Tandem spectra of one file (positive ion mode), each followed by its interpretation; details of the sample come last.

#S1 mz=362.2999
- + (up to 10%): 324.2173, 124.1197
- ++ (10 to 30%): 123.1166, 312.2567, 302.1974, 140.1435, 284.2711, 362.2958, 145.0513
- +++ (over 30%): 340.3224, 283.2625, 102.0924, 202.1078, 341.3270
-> By mass alone: 140.1435 C9H18N+, 123.1166 C9H15+, 102.0924 C5H12NO+. RT = 4.8 min

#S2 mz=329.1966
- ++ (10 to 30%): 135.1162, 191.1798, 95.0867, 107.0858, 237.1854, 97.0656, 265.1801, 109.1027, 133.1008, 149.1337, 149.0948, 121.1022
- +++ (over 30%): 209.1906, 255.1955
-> Likely CCCCCCCCCCC(C(=O)O)C1(C(=O)O)CCC(=O)O1 or a close isomer (C17H28O6, [M+H]+). Confidence 0.89. RT = 4.5 min.
Possible structures for C17H28O6 [M+H]+ (probability): CCCCCCCCCCC(C(=O)O)C1(C(=O)O)CCC(=O)O1: 0.89; none of these: 0.11
Peak formulas, by exact mass: 265.1801 C16H25O3+ (CH2O2 + H2O lost); 255.1955 C15H27O3+ (C2H2O3 lost); 237.1854 C15H25O2+ (C2H4O4 lost); 209.1906 C14H25O+; 191.1798 C14H23+; 149.1337 C11H17+; 133.1008 C10H13+; 121.1022 C9H13+; 107.0858 C8H11+; 97.0656 C6H9O+; 95.0867 C7H11+

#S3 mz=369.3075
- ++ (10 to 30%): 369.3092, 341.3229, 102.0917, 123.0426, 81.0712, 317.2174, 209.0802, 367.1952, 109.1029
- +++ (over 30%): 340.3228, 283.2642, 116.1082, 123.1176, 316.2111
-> By mass alone: 123.1176 C9H15+, 116.1082 C6H14NO+, 102.0917 C5H12NO+. RT = 5.1 min

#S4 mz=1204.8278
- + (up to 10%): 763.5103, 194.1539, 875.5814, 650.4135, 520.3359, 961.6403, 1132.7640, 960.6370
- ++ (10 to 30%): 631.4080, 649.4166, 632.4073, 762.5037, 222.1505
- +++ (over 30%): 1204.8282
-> The ion is C61H110N11O13+. Confidence 0.92. RT = 4.8 min.
Peak formulas, by exact mass: 1204.8282 precursor; 1132.7640 C58H102N9O13+ (C3H8N2 lost); 875.5814 C41H79N8O12+; 222.1505 C13H20NO2+; 194.1539 C12H20NO+

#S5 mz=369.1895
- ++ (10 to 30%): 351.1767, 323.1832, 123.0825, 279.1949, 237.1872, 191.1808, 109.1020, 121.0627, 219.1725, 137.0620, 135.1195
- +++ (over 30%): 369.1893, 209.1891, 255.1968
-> Tentatively 3-Hydroxytetradecane-1,3,4-tricarboxylate, CCCCCCCCCCC(C(=O)O)C(O)(CCC(=O)O)C(=O)O or a related isomer (C17H30O7, [M+Na]+). This scan alone may not settle the call. Confidence 0.55. RT = 4.4 min.
Possible structures for C17H30O7 [M+Na]+ (probability): 3-Hydroxytetradecane-1,3,4-tricarboxylate, CCCCCCCCCCC(C(=O)O)C(O)(CCC(=O)O)C(=O)O: 0.27; 2-hydroxytetradecane-1,2,3-tricarboxylic acid, CCCCCCCCCCCC(C(=O)O)C(O)(CC(=O)O)C(=O)O: 0.09; none of these: 0.64
Peak formulas, by exact mass: 369.1893 precursor; 323.1832 C16H28NaO5+ (CH2O2 lost); 255.1968 C15H27O3+; 219.1725 C13H24NaO+; 209.1891 C12H26NaO+; 191.1808 C14H23+; 121.0627 C6H10NaO+; 109.1020 C8H13+

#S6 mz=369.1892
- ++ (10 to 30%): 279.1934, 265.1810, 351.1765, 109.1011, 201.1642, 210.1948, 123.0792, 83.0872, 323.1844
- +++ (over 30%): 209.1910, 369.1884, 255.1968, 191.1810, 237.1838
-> Tentatively 3-Hydroxytetradecane-1,3,4-tricarboxylate, CCCCCCCCCCC(C(=O)O)C(O)(CCC(=O)O)C(=O)O or a related isomer (C17H30O7, [M+Na]+). Confidence 0.57. RT = 4.4 min.
Possible structures for C17H30O7 [M+Na]+ (probability): 3-Hydroxytetradecane-1,3,4-tricarboxylate, CCCCCCCCCCC(C(=O)O)C(O)(CCC(=O)O)C(=O)O: 0.36; 2-hydroxytetradecane-1,2,3-tricarboxylic acid, CCCCCCCCCCCC(C(=O)O)C(O)(CC(=O)O)C(=O)O: 0.12; none of these: 0.52
Peak formulas, by exact mass: 369.1884 precursor; 323.1844 C16H28NaO5+ (CH2O2 lost); 279.1934 C15H28NaO3+ (C2H2O4 lost); 265.1810 C16H25O3+; 255.1968 C15H27O3+; 237.1838 C13H26NaO2+; 209.1910 C14H25O+; 201.1642 C15H21+; 191.1810 C14H23+; 123.0792 C6H12NaO+; 109.1011 C8H13+

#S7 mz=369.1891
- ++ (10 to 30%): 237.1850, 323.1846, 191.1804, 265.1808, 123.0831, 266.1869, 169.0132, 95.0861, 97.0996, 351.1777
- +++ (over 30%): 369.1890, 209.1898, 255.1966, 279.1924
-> Tentatively 3-Hydroxytetradecane-1,3,4-tricarboxylate, CCCCCCCCCCC(C(=O)O)C(O)(CCC(=O)O)C(=O)O or a related isomer (C17H30O7, [M+Na]+). Confidence 0.57. RT = 4.4 min.
Possible structures for C17H30O7 [M+Na]+ (probability): 3-Hydroxytetradecane-1,3,4-tricarboxylate, CCCCCCCCCCC(C(=O)O)C(O)(CCC(=O)O)C(=O)O: 0.36; 2-hydroxytetradecane-1,2,3-tricarboxylic acid, CCCCCCCCCCCC(C(=O)O)C(O)(CC(=O)O)C(=O)O: 0.12; none of these: 0.52
Peak formulas, by exact mass: 351.1777 C17H28NaO6+ (H2O lost); 323.1846 C16H28NaO5+ (CH2O2 lost); 279.1924 C15H28NaO3+ (C2H2O4 lost); 265.1808 C16H25O3+; 255.1966 C15H27O3+; 237.1850 C15H25O2+; 209.1898 C14H25O+; 191.1804 C14H23+; 169.0132 C7H5O5+; 95.0861 C7H11+

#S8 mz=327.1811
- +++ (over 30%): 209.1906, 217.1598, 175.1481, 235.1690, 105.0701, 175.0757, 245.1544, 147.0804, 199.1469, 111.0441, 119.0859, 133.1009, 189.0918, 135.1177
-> Likely formula C17H26O6 ([M+H]+, ion C17H27O6+). Confidence 0.83. RT = 4.4 min.
Possible structures for C17H26O6 [M+H]+ (probability): 2-(1-carboxyundec-10-enyl)-5-oxooxolane-2-carboxylic acid, C=CCCCCCCCCC(C(=O)O)C1(C(=O)O)CCC(=O)O1: 0.29; CCCCCCC1C=CC(C(C)C(=O)O)C(C(=O)O)C1C(=O)O: 0.04; CCCCCCC1C=CC(CCC(=O)O)C(C(=O)O)C1C(=O)O: 0.03; none of these: 0.64
Peak formulas, by exact mass: 245.1544 C16H21O2+ (CH6O4 lost); 235.1690 C15H23O2+ (C2H4O4 lost); 217.1598 C15H21O+; 209.1906 C14H25O+; 175.1481 C13H19+; 175.0757 C11H11O2+; 147.0804 C10H11O+; 135.1177 C10H15+; 133.1009 C10H13+; 119.0859 C9H11+; 111.0441 C6H7O2+; 105.0701 C8H9+

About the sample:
MS platform: impact HD
Preparation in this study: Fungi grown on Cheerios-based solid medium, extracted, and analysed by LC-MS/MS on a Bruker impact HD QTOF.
Medium: Cheerios-based medium
Run type: medium control
Material: fungal culture extract
Study: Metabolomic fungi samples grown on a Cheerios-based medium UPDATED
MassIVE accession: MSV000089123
